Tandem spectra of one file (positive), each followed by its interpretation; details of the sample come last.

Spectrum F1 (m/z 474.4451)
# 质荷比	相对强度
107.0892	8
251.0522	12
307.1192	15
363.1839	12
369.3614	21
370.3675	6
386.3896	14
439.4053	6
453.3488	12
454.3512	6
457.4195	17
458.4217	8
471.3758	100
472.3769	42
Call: Precursor loses NH3 to 457.4195. tR 469 s.

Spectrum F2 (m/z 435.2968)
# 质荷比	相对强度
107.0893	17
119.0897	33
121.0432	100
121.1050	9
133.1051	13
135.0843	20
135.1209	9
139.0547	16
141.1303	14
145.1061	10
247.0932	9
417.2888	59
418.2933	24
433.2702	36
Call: Precursor loses H2O to 417.2888. tR 349 s.

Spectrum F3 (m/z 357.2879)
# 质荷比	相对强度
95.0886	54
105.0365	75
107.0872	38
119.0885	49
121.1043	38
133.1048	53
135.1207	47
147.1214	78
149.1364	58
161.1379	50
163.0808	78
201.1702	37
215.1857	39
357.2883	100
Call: Fragments with one fitting formula: 107.0872 C8H11+. tR 331 s.

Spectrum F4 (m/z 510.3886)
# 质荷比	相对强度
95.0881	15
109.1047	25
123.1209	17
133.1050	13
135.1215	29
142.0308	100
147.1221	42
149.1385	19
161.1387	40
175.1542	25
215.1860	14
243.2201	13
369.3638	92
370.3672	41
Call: Fragments with one fitting formula: 161.1387 C6H17N4O+, 149.1385 C5H17N4O+. tR 462 s.

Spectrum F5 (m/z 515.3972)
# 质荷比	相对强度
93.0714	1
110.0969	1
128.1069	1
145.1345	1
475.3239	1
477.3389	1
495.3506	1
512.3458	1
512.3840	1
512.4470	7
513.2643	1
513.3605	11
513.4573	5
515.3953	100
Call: Fragments with one fitting formula: 110.0969 C7H12N+, 93.0714 C7H9+. tR 508 s.

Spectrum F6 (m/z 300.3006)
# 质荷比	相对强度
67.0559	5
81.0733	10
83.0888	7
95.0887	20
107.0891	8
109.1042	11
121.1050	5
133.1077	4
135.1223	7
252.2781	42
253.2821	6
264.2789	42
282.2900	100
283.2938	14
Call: Precursor loses H2O to 282.2900, 2 H2O to 264.2789. tR 369 s.

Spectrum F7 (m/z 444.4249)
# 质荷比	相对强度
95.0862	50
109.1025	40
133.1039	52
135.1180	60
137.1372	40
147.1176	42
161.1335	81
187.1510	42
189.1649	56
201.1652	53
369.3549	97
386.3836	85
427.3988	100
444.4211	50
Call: Formula candidates: C27H58NOS+ (79% of fragment height). Precursor loses NH3 to 427.3988. Fragments with one fitting formula: 135.1180 C10H15+, 109.1025 C8H13+, 95.0862 C7H11+. tR 506 s.

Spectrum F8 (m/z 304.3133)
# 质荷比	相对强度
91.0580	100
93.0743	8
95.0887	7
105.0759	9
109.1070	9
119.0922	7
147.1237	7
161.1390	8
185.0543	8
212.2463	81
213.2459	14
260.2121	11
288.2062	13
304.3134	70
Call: Unassigned. tR 388 s.

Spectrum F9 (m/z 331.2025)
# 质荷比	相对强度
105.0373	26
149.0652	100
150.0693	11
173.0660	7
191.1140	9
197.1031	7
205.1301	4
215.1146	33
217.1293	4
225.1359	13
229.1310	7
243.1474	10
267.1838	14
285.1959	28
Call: Precursor loses CH2O2 to 285.1959, CH2O2 + H2O to 267.1838. tR 365 s.

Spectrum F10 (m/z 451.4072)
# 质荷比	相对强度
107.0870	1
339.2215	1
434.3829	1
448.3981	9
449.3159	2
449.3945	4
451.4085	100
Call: Precursor loses NH3 to 434.3829. Fragments with one fitting formula: 107.0870 C8H11+. tR 516 s.

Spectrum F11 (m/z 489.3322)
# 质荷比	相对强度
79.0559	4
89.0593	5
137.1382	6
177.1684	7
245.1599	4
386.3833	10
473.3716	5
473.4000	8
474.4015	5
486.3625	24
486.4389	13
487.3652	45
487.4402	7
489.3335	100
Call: Fragments with one fitting formula: 89.0593 C4H9O2+, 79.0559 C6H7+. tR 492 s.

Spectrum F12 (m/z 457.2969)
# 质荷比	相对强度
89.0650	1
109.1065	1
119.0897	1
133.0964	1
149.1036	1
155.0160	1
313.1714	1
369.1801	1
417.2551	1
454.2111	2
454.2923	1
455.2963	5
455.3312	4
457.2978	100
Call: Unknown. tR 399 s.

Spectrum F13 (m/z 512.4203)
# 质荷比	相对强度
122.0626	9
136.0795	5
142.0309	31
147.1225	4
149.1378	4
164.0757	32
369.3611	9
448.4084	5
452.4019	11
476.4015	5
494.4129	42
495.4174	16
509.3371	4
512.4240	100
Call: Precursor loses H2O to 494.4129, 2 H2O to 476.4015, C2H4O2 to 452.4019. Fragments with one fitting formula: 149.1378 C5H17N4O+. tR 468 s.

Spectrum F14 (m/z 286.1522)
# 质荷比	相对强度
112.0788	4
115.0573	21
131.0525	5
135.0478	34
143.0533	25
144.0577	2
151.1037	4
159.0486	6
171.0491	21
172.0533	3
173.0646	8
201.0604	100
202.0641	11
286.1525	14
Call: Best ion formula, uncertain: C16H20N3O2+. This scan alone may not settle the call. Some main peaks are unassigned, so the spectrum may be mixed. tR 329 s.

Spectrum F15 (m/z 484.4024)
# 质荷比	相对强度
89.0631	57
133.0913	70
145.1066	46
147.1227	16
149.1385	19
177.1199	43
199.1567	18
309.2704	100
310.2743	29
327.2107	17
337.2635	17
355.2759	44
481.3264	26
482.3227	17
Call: Fragments with one fitting formula: 149.1385 C5H17N4O+. tR 381 s.

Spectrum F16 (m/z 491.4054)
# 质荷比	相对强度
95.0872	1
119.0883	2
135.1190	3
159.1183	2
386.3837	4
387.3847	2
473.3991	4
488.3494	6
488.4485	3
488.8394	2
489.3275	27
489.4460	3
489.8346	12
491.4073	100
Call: Fragments with one fitting formula: 95.0872 C7H11+. tR 495 s.

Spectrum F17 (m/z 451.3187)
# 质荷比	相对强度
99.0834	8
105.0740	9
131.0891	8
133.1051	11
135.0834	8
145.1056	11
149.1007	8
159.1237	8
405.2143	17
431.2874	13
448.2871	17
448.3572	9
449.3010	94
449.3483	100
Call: Best ion formula, uncertain: C25H43N2O5+. This scan alone may not settle the call. tR 349 s.

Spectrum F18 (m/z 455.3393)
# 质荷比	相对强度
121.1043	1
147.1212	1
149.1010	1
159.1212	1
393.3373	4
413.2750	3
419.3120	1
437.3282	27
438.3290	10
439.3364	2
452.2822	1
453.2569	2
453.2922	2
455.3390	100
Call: Formula candidates: C26H47O6+ (49% of fragment height). The first would be C26H46O6 as [M+H]+. Under C26H47O6+: main product ions: 437.3282 C26H45O5+, 419.3120 C26H43O4+, 393.3373 C25H45O3+. Precursor loses H2O to 437.3282. tR 327 s.

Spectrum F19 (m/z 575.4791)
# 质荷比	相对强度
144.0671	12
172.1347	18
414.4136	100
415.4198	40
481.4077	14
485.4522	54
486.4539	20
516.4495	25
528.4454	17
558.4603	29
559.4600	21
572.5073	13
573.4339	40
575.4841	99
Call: Formula candidates: C35H63N2O4+ (69% of fragment height). tR 508 s.

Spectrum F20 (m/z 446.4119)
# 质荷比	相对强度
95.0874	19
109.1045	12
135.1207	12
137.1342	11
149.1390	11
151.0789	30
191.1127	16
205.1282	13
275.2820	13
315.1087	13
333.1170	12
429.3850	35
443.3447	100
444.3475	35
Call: Precursor loses NH3 to 429.3850. Fragments with one fitting formula: 149.1390 C5H17N4O+, 137.1342 C10H17+. tR 476 s.

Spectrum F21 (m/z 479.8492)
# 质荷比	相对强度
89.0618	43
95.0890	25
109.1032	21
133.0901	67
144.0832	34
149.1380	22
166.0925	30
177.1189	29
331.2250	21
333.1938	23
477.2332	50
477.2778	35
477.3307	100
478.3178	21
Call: Fragments with one fitting formula: 149.1380 C5H17N4O+. tR 473 s.

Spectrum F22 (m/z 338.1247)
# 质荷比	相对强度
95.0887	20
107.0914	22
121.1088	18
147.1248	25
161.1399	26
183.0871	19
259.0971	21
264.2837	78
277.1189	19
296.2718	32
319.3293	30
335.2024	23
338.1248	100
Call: Fragments with one fitting formula: 161.1399 C6H17N4O+, 147.1248 C5H15N4O+. tR 423 s.

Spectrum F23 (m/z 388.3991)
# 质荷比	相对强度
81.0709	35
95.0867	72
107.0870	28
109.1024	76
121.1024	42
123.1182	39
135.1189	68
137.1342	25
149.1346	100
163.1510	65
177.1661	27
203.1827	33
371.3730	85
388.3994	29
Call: Precursor loses NH3 to 371.3730. Fragments with one fitting formula: 137.1342 C10H17+, 123.1182 C9H15+, 121.1024 C9H13+, 109.1024 C8H13+, 107.0870 C8H11+, 95.0867 C7H11+, 81.0709 C6H9+. tR 503 s.

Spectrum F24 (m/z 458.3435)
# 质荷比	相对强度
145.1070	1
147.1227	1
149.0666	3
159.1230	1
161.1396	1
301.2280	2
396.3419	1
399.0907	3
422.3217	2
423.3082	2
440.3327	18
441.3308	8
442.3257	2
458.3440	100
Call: Precursor loses H2O to 440.3327, H2O + NH3 to 423.3082. Fragments with one fitting formula: 161.1396 C6H17N4O+. tR 362 s.

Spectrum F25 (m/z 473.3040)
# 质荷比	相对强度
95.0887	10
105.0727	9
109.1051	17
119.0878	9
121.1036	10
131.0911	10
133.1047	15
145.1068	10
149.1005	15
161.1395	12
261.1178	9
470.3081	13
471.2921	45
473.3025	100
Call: Fragments with one fitting formula: 161.1395 C6H17N4O+. tR 355 s.

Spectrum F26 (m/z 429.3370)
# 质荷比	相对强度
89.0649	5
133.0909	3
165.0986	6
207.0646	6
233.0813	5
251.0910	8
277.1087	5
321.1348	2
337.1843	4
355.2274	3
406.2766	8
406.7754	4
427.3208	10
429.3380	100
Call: No annotation. tR 445 s.

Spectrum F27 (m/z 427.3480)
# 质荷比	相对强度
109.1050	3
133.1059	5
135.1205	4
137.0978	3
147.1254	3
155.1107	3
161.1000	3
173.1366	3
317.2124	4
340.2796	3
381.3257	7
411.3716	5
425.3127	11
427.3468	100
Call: Fragments with one fitting formula: 147.1254 C5H15N4O+, 137.0978 C9H13O+. tR 479 s.

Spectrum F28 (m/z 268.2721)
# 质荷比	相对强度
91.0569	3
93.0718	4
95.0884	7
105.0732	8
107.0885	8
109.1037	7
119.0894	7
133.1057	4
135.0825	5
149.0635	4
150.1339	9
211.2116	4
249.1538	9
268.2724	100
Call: No annotation. tR 347 s.

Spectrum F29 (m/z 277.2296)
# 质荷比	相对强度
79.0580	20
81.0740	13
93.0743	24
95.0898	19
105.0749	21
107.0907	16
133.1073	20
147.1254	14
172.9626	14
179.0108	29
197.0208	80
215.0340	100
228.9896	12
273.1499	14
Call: Not annotated. tR 405 s.

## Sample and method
Source: Homo sapiens
Mass spectrometer: impact
Study design: Untargeted LC-MS/MS metabolomics of human urine and stool samples from people with type 1 diabetes and non-diabetic controls, with normal or overweight status. The design supports comparing disease groups and body-weight groups.
Material: Urine
Method: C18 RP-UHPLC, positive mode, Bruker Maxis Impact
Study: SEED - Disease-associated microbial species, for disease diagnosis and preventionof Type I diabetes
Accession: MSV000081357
